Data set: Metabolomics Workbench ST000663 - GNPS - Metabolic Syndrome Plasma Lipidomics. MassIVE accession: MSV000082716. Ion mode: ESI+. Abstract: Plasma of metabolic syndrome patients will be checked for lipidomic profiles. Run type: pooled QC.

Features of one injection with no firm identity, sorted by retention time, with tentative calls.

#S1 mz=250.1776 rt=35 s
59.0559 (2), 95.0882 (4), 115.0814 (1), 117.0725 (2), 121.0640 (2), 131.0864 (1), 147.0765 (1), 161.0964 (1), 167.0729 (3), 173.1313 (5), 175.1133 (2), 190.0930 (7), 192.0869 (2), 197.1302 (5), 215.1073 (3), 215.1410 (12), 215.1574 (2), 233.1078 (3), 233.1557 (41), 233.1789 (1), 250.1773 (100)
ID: Neutral losses: H2O + NH3 to 215.1410. Ion formula C13H25NNaO2+; adduct and structure open. Another ion of the same compound would help confirm this.

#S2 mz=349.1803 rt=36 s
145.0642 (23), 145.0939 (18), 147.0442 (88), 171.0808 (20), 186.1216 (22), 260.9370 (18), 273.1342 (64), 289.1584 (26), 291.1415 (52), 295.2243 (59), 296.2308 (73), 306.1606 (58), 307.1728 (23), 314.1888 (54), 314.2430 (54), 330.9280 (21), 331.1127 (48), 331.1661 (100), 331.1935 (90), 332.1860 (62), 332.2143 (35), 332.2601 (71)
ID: Neutral losses: C2H4O2 to 289.1584. No confident formula. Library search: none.

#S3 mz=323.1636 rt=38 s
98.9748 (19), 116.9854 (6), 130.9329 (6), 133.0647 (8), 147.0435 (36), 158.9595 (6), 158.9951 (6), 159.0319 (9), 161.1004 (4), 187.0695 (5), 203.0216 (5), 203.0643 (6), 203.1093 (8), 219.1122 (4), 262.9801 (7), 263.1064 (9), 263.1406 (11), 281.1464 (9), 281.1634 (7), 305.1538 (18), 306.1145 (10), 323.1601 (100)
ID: Neutral losses: H2O to 305.1538. Formula candidates: C13H27N2O5S+, score 0.09. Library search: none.

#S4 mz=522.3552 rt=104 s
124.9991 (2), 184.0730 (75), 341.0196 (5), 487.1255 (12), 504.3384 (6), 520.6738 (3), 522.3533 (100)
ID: Ion formula C26H53NO7P+; adduct and structure open. Class: Glycerophospholipids. A better scan would help confirm this.

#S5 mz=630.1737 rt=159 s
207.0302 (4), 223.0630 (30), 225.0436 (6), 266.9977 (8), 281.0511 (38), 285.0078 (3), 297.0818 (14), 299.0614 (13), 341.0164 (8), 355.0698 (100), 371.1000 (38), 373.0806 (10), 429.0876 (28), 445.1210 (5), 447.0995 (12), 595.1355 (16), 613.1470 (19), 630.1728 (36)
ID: Neutral losses: NH3 to 613.1470, H2O + NH3 to 595.1355. No confident formula. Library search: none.

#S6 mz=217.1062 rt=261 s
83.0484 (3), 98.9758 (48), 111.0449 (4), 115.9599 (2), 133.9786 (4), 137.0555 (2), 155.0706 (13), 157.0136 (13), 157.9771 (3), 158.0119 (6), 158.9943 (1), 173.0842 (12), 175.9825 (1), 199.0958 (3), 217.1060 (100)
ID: Best ion formula, uncertain: C10H17O5+. This spectrum alone may not be enough to confirm it.

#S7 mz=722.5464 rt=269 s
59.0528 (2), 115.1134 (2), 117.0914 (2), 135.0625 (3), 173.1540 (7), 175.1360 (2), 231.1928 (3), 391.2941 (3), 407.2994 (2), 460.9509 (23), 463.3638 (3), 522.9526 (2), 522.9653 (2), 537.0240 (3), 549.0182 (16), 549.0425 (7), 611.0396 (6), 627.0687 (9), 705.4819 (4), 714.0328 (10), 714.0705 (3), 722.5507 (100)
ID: Small ions: 173.1540 C10H21O2+, 117.0914 C6H13O2+. No confident formula. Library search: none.

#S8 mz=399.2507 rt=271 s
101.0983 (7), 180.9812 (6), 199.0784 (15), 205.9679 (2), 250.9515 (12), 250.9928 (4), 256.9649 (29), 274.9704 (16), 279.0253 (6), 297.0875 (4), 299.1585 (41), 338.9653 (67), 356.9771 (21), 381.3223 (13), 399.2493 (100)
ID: Best ion formula, uncertain: C18H40O7P+. Some main peaks are unassigned, so the spectrum may be mixed.

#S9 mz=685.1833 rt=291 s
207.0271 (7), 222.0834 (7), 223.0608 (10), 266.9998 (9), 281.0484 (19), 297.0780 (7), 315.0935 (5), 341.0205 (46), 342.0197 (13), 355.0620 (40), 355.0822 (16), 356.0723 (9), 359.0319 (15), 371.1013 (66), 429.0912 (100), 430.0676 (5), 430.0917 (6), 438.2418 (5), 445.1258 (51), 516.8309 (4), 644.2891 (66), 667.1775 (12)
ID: Reads as siloxane background ion.

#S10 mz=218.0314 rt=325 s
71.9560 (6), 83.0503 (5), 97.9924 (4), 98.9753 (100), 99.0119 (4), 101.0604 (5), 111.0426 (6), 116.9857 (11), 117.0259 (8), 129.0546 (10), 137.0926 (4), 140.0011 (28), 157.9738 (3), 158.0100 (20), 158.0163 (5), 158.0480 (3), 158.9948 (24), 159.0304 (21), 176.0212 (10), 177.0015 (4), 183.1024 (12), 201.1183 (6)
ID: Probably not a sample metabolite as such: calcium adduct ion, CaC6H12NO5+.

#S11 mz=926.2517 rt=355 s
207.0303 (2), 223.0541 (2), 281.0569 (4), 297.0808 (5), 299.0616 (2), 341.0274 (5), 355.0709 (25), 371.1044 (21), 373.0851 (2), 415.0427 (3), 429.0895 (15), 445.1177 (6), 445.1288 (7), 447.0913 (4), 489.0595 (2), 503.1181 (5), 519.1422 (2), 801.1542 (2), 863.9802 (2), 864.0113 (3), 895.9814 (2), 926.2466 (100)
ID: Reads as siloxane background ion.

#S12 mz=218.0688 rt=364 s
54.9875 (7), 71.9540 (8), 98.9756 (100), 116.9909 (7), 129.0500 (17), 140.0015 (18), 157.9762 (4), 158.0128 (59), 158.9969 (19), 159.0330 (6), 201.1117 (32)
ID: Probably not a sample metabolite as such: calcium adduct ion, CaC7H16NO4+.

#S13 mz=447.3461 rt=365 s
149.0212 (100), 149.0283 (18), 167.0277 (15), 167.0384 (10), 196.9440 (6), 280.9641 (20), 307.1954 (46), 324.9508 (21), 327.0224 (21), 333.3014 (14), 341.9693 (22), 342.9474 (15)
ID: Likely formula C28H46O4 ([M+H]+, ion C28H47O4+). Some main peaks are unassigned, so the spectrum may be mixed.

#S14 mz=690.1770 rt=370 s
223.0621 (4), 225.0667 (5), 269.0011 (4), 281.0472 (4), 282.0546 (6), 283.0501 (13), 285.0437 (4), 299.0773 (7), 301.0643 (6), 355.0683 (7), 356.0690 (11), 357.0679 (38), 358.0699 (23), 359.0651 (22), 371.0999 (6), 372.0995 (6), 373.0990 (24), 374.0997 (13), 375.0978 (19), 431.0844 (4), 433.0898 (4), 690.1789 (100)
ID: Formula candidates: C33H33NNaO14+, score 0.08. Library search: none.

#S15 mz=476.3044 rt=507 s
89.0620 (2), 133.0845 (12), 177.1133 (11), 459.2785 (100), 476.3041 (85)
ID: Neutral losses: NH3 to 459.2785. Likely decaethylene glycol, OCCOCCOCCOCCOCCOCCOCCOCCOCCOCCO or a close isomer (C20H42O11, [M+NH4]+).
Structure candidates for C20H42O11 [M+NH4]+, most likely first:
- decaethylene glycol, OCCOCCOCCOCCOCCOCCOCCOCCOCCOCCO, p=0.46
- something else, p=0.54

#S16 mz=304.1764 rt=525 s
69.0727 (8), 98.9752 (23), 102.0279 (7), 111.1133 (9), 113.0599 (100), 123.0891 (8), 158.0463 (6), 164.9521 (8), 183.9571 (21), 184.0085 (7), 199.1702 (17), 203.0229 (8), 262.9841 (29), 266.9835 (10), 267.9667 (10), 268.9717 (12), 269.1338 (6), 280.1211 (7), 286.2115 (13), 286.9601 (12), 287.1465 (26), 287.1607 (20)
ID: Best ion formula, uncertain: C15H22N5O2+. This spectrum alone may not be enough to confirm it.

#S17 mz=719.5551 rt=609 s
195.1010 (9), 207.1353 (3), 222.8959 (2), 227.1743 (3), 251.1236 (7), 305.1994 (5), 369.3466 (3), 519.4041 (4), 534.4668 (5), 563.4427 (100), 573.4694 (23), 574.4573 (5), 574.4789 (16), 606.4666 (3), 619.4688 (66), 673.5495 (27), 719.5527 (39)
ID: Neutral losses: CH2O2 to 673.5495. Formula candidates: C42H75N2O7+, score 0.58. If right, neutral C42H74N2O7, [M+H]+. If C42H75N2O7+: assigned ions: 673.5495 C41H73N2O5+, 563.4427 C33H59N2O5+. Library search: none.

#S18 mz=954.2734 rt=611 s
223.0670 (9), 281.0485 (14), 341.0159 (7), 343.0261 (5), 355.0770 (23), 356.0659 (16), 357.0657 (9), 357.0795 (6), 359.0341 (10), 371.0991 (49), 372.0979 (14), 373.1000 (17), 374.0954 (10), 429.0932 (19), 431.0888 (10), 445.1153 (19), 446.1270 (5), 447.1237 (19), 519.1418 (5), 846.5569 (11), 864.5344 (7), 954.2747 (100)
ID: Reads as siloxane background ion. A better scan would help confirm this.

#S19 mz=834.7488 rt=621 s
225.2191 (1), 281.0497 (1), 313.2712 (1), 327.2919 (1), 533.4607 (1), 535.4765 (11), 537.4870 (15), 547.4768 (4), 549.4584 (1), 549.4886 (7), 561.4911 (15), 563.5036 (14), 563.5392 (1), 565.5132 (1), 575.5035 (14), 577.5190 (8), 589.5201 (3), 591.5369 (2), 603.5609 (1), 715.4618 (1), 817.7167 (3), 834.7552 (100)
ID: Ion formula C52H100NO6+; adduct and structure open. Class: Glycerolipids.

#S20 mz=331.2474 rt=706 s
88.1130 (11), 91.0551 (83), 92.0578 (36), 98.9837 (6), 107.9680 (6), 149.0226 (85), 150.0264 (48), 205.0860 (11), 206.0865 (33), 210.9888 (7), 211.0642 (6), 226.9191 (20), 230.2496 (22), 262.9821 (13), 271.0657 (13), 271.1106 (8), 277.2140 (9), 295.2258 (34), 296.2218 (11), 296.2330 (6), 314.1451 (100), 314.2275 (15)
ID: Neutral losses: 2 H2O to 295.2258. Small ions: 91.0551 C7H7+. No confident formula. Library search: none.

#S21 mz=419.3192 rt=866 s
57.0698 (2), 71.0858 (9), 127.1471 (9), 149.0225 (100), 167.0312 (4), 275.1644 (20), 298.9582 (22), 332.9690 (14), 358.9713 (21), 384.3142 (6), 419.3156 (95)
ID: Small ions: 127.1471 C9H19+, 71.0858 C5H11+. No confident formula. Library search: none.

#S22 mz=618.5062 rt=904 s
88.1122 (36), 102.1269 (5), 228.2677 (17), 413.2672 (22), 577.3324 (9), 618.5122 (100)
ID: Small ions: 102.1269 C6H16N+, 88.1122 C5H14N+. Formula candidates: C38H68NO5+, score 0.22. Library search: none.

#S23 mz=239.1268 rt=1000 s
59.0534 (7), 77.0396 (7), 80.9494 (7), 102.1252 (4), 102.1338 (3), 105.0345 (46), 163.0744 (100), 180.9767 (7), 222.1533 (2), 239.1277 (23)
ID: Best ion formula, uncertain: C13H19O4+. This spectrum alone may not be enough to confirm it.
